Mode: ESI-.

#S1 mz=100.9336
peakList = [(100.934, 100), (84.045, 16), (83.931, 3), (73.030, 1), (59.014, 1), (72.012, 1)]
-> Unassigned. The spectrum may be mixed. Retention 4.5 min. CE 40.

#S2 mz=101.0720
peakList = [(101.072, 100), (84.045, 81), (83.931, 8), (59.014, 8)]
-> Likely formula C4H10N2O ([M-H]-, ion C4H9N2O-). Estimated probability 0.90. Retention 4.5 min. CE 40.
Fragment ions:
101.072 C4H9N2O- (precursor)
84.045 C4H6NO- (loss of NH3)

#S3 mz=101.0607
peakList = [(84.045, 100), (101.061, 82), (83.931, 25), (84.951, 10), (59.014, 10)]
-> Ion formula probably C5H9O2-. The spectrum may be mixed. Retention 4.5 min. CE 50.

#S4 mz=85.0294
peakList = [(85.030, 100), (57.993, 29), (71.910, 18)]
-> Ion formula C4H5O2-; adduct and structure open. This scan alone may not settle the call. Retention 4.5 min. CE 10.

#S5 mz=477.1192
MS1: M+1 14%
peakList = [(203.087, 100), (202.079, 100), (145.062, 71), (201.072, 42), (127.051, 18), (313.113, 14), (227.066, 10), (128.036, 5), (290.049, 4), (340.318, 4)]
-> Low-mass fragments fit 145.062 C5H9N2O3-, 127.051 C5H7N2O2-. Retention 4.5 min. CE 40.

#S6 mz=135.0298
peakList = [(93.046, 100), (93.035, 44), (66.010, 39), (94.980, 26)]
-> Ion formula C4H7O5-; adduct and structure open. Some main peaks are unassigned, so the spectrum may be mixed. The spectrum may be mixed. Retention 4.7 min. CE 20.

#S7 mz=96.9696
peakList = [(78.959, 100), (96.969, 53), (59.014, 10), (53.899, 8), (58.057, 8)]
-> Reads as inorganic or metal-containing ion. Estimated probability 0.65. Retention 4.7 min. CE 30.

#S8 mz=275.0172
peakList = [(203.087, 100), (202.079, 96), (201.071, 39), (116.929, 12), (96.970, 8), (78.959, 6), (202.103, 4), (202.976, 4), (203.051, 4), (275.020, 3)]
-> Ion formula C6H12O10P-; adduct and structure open. Some main peaks are unassigned, so the spectrum may be mixed. Retention 4.7 min. CE 30.

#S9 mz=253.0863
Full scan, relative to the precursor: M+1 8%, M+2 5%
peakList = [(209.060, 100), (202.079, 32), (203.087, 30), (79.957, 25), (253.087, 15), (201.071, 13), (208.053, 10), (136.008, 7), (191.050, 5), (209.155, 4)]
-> Likely formula C8H18N2O5S ([M-H]-, ion C8H17N2O5S-). Likely class: Diazinanes. Estimated probability 0.81. Retention 4.9 min. CE 40.
Structure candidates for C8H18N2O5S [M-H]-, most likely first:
O=S(=O)(O)CCN1CC[N+]([O-])(CCO)CC1 (in silico) 11%
something else 89%
Fragment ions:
253.087 C8H17N2O5S- (precursor)
209.060 C6H13N2O4S- (loss of C2H4O)
191.050 C6H11N2O3S- (loss of C2H6O2)
136.008 C3H6NO3S-

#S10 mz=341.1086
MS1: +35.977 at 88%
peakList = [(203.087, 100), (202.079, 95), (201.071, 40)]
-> Formula candidates: C22H14FN2O- 0.14. Retention 4.9 min. CE 40.

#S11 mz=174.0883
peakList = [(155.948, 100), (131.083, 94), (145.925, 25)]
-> Likely formula C6H13N3O3 ([M-H]-, ion C6H12N3O3-). The spectrum may be mixed. Retention 4.9 min. CE 28.

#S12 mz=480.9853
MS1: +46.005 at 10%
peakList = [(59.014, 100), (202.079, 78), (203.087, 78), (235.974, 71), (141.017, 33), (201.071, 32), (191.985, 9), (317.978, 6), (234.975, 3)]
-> Probably not a sample metabolite as such: copper adduct ion, CuC16H17NO10Cl-. Estimated probability 0.62. Retention 5.0 min. CE 40.

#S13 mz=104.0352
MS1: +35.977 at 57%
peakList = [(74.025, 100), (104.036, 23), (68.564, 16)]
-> Likely formula C3H7NO3 ([M-H]-, ion C3H6NO3-). This scan alone may not settle the call. Estimated probability 0.90. Retention 5.0 min. CE 50.
Structure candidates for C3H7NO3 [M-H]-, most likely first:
SERINE, NC(CO)C(=O)O 29%
something else 71%
Fragment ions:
104.036 C3H6NO3- (precursor)
74.025 C2H4NO2- (loss of CH2O)

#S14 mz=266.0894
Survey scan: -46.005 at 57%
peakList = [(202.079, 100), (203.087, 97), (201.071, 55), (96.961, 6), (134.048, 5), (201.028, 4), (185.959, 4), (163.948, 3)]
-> Ion formula probably C10H12N5O4-. Some main peaks are unassigned, so the spectrum may be mixed. Retention 5.0 min. CE 50.

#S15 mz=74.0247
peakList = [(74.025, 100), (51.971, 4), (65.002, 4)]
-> Ion formula C2H4NO2-; adduct and structure open. May be an in-source fragment. The spectrum may be mixed. Retention 5.3 min. CE 20.

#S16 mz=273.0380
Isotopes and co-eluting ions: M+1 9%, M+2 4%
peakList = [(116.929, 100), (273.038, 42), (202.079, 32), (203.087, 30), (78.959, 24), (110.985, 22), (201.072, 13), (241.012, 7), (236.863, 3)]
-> Likely formula C7H15O9P ([M-H]-, ion C7H14O9P-). Some main peaks are unassigned, so the spectrum may be mixed. Retention 5.4 min. CE 40.

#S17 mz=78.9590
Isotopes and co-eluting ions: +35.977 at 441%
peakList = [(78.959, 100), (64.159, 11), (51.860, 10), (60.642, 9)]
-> Ion formula O3P-; adduct and structure open. May be an in-source fragment. Retention 5.4 min. CE 30.

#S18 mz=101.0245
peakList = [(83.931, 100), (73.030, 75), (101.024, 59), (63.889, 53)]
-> Ion formula probably C4H5O3-. The spectrum may be mixed. Retention 5.4 min. CE 40.

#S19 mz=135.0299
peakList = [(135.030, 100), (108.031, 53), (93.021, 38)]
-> Ion formula probably C4H7O5-. The spectrum may be mixed. Retention 5.4 min. CE 10.

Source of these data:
Acquired on: Thermo Orbitrap Exploris 120
Sample metadata: run type: pooled QC; material: Colon; chromatography: HILIC; Atlantis Premier BEH Z-HILIC Column (2.1 × 100 mm, 1.7 μm)
Study: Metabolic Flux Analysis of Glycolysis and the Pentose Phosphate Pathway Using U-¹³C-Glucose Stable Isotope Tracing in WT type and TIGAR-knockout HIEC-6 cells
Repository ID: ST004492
